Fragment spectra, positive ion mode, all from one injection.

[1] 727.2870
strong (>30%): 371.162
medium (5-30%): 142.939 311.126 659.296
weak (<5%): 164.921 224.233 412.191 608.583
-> Formula candidates: C39H49ClN4NaO2S2+ (score 0.10, explains 87%). Retention time: 798 s.

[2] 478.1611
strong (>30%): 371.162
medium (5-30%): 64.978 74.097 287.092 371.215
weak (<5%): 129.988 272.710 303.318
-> Low-mass fragments fit 74.097 C4H12N+. Formula candidates: C25H24N3O7+ (score 0.29, explains 59%). Retention time: 749 s.

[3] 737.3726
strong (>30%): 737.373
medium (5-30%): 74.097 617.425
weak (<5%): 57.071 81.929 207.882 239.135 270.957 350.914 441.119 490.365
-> Low-mass fragments fit 74.097 C4H12N+, 57.071 C4H9+. Retention time: 799 s.

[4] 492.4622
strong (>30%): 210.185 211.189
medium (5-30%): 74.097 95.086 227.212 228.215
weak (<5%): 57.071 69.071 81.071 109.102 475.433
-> Low-mass fragments fit 95.086 C7H11+, 74.097 C4H12N+. Retention time: 690 s.

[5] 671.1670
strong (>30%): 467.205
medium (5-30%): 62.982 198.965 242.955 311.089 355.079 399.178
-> Formula candidates: C22H37N2NaO18P+ (score 0.19, explains 81%). Retention time: 829 s.

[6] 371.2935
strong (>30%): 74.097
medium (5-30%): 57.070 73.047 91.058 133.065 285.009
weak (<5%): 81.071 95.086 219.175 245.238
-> Low-mass fragments fit 133.065 C9H9O+, 74.097 C4H12N+, 57.070 C4H9+. Retention time: 617 s.

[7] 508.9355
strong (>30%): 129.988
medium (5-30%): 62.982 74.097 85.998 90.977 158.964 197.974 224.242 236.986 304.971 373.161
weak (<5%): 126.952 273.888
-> Likely inorganic or metal-containing ion. Estimated probability 0.80. Retention time: 821 s.

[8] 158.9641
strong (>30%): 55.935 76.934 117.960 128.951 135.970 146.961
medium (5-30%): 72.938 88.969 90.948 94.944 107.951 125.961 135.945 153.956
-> Likely inorganic or metal-containing ion. Estimated probability 0.80. Retention time: 838 s.

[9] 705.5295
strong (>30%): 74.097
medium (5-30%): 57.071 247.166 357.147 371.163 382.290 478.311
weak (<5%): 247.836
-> Low-mass fragments fit 74.097 C4H12N+, 57.071 C4H9+. Retention time: 736 s.

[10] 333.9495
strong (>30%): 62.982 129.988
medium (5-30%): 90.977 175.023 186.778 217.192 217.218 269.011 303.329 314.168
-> Likely inorganic or metal-containing ion. Estimated probability 0.80. Retention time: 787 s.

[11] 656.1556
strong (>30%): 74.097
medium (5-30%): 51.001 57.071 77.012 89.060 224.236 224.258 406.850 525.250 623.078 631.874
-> Low-mass fragments fit 89.060 C4H9O2+, 74.097 C4H12N+. Retention time: 665 s.

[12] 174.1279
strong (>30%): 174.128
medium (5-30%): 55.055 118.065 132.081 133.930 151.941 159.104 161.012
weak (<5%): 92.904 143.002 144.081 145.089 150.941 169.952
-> Likely 2,2,4-Trimethyl-1,2-dihydroquinoline, CC1=CC(C)(C)Nc2ccccc21 (C12H15N, [M+H]+). Estimated probability 0.80. Retention time: 561 s.
Annotated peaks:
- m/z 55.055 C4H7+
- m/z 118.065 C8H8N+ (loss of C4H8)
- m/z 132.081 C9H10N+ (loss of C3H6)
- m/z 144.081 C10H10N+ (loss of C2H6)
- m/z 145.089 C10H11N+•
- m/z 159.104 C11H13N+•
- m/z 174.128 C12H16N+ precursor
Candidates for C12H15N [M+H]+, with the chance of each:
- 0.80 2,2,4-Trimethyl-1,2-dihydroquinoline, CC1=CC(C)(C)Nc2ccccc21
- 0.20 other

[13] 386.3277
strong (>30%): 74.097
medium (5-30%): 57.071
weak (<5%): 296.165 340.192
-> Composition C22H44NO4+; not identified further. This scan alone may not settle the call. Estimated probability 0.90. Retention time: 532 s.
Annotated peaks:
- m/z 57.071 C4H9+
- m/z 74.097 C4H12N+

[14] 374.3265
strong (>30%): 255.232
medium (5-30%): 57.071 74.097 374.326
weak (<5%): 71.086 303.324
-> Ion formula probably C21H44NO4+. Estimated probability 0.74. Retention time: 518 s.
Annotated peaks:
- m/z 57.071 C4H9+
- m/z 74.097 C4H12N+
- m/z 255.232 C16H31O2+
- m/z 374.326 C21H44NO4+ precursor
Candidates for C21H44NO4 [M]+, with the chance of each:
- 0.21 bis(2-hydroxyethyl)-methyl-(2-tetradecanoyloxyethyl)azanium, CCCCCCCCCCCCCC(=O)OCC[N+](C)(CCO)CCO
- 0.79 other

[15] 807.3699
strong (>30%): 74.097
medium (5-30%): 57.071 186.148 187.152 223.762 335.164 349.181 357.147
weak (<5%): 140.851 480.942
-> Low-mass fragments fit 74.097 C4H12N+, 57.071 C4H9+. Retention time: 703 s.

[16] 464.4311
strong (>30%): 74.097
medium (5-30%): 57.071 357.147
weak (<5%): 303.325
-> Ion formula probably C26H58NO5+. This ion alone may not settle the call. Estimated probability 0.63. Retention time: 729 s.
Annotated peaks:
- m/z 57.071 C4H9+

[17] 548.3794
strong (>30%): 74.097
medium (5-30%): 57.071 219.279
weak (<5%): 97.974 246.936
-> Low-mass fragments fit 74.097 C4H12N+. Formula candidates: C28H54NO9+ (score 0.36, explains 48%). Retention time: 511 s.

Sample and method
Source given for the study: environmental samples
Mass spectrometer: Q Exactive HF
Preparation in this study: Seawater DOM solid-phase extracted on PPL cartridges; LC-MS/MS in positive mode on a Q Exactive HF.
Run details: material: seawater dissolved organic matter; method: LC-MS/MS positive mode, Q Exactive HF; setting: ocean cast 43; extract: PPL solid-phase extraction
Project: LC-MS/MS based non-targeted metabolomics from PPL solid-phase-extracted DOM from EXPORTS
